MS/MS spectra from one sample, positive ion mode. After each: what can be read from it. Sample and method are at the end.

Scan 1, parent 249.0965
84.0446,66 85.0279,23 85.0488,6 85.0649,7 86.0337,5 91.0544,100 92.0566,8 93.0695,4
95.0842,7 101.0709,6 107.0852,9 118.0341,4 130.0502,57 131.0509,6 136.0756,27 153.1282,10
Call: Tentative composition C13H14NO4+. The selected precursor is its M+1 isotope peak. Confidence 0.68. Observed at 115 s.

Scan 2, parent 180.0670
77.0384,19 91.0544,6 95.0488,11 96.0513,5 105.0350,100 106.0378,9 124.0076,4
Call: Tentative composition C9H10NO3+. This scan alone may not settle the call. Observed at 105 s.

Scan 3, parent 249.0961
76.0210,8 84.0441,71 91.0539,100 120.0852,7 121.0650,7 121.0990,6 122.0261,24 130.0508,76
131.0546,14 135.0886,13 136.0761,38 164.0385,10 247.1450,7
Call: Low-mass fragments fit 130.0508 C5H8NO3+, 84.0441 C4H6NO+. No confident formula. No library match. Observed at 102 s.

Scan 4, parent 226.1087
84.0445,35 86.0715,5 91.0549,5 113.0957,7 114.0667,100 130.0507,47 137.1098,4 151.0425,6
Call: Tentative composition C11H16NO4+. This spectrum alone may not be enough to confirm it. Observed at 110 s.

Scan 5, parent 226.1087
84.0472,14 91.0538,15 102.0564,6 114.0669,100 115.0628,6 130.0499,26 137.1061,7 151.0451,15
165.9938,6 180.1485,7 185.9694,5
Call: Tentative composition C11H16NO4+. Another ion of the same compound would help confirm this. Observed at 107 s.

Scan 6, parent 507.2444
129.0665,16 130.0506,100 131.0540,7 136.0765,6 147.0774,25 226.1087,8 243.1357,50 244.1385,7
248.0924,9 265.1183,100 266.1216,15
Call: Tentative composition C22H36N4NaO8+. This scan alone may not settle the call. Confidence 0.72. Observed at 110 s.
Annotated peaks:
- m/z 129.0665 C5H9N2O2+
- m/z 130.0506 C5H8NO3+
- m/z 136.0765 C8H10NO+
- m/z 147.0774 C5H11N2O3+
- m/z 226.1087 C11H16NO4+
- m/z 248.0924 C13H14NO4+
- m/z 265.1183 C13H17N2O4+

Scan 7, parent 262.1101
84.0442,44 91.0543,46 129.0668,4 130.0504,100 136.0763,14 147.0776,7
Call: Low-mass fragments fit 130.0504 C5H8NO3+, 91.0543 C7H7+, 84.0442 C4H6NO+. No confident formula. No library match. Observed at 117 s.

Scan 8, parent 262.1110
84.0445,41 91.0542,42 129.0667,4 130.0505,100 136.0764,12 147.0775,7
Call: Low-mass fragments fit 130.0505 C5H8NO3+, 91.0542 C7H7+, 84.0445 C4H6NO+. Tentative formulas, best first: C11H20NO4S+ 0.19. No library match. Observed at 116 s.

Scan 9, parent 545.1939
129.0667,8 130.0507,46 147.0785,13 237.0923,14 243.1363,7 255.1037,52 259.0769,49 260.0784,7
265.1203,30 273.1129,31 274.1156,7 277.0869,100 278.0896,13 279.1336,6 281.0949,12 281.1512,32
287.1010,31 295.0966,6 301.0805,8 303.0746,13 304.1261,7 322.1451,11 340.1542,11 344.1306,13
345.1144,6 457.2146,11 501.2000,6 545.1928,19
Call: Low-mass fragments fit 130.0507 C5H8NO3+. Tentative formulas, best first: C30H29N2O8+ 0.12. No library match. Observed at 111 s.

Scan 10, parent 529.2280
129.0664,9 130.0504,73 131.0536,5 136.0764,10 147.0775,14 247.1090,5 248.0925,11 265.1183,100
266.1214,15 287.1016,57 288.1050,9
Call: Tentative composition C26H33N4O8+. Confidence 0.80. Observed at 113 s.
Annotated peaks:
- m/z 129.0664 C5H9N2O2+
- m/z 130.0504 C5H8NO3+
- m/z 136.0764 C8H10NO+
- m/z 147.0775 C5H11N2O3+
- m/z 247.1090 C13H15N2O3+
- m/z 248.0925 C13H14NO4+
- m/z 265.1183 C13H17N2O4+
- m/z 287.1016 C12H17NO7+•

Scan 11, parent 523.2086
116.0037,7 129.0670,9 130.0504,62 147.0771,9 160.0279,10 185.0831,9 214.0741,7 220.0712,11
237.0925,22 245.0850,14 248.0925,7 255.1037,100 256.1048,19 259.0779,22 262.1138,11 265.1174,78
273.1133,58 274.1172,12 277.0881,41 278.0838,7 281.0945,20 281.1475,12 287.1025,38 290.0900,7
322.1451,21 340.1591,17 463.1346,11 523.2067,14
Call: Low-mass fragments fit 147.0771 C5H11N2O3+, 130.0504 C5H8NO3+. No confident formula. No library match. Observed at 119 s.

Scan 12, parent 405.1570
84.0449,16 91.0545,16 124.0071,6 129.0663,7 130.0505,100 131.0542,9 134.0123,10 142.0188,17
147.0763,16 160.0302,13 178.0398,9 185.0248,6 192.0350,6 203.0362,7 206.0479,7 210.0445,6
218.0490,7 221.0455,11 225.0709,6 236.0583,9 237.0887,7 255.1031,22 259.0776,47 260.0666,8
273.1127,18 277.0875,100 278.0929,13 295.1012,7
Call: Neutral losses: C5H8O4 to 273.1127. Low-mass fragments fit 147.0763 C5H11N2O3+, 130.0505 C5H8NO3+, 129.0663 C5H9N2O2+, 91.0545 C7H7+, 84.0449 C4H6NO+. Tentative formulas, best first: C22H21N4O4+ 0.21. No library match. Observed at 112 s.

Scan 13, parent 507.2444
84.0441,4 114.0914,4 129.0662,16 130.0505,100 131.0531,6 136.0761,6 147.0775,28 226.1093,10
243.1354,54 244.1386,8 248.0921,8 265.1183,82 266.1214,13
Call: Low-mass fragments fit 136.0761 C8H10NO+, 130.0505 C5H8NO3+, 129.0662 C5H9N2O2+. No confident formula. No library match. Observed at 109 s.

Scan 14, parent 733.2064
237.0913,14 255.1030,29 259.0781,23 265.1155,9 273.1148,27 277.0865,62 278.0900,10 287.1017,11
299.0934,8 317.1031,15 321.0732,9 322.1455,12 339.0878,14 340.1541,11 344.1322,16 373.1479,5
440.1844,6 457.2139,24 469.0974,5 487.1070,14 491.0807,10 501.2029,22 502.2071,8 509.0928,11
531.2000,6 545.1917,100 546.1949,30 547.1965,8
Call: Tentative formulas, best first: C40H33N2O12+ 0.09. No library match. Observed at 117 s.

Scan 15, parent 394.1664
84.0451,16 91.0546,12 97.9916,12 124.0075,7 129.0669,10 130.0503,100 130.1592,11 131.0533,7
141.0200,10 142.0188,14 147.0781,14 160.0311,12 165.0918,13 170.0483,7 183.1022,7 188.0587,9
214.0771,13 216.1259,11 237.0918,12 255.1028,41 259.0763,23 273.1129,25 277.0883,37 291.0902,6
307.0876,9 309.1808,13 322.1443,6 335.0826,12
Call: Low-mass fragments fit 130.1592 C8H20N+, 130.0503 C5H8NO3+, 91.0546 C7H7+, 84.0451 C4H6NO+. Tentative formulas, best first: C15H28N3O7S+ 0.11. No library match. Observed at 115 s.

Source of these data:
Organism: Homo sapiens
MS platform: impact
Study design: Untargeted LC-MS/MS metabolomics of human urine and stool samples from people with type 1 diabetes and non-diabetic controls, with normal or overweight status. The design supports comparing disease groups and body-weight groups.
Method: C18 RP-UHPLC, positive mode, Bruker Maxis Impact
Material: Urine
Clinical group: type 1 diabetes
Study: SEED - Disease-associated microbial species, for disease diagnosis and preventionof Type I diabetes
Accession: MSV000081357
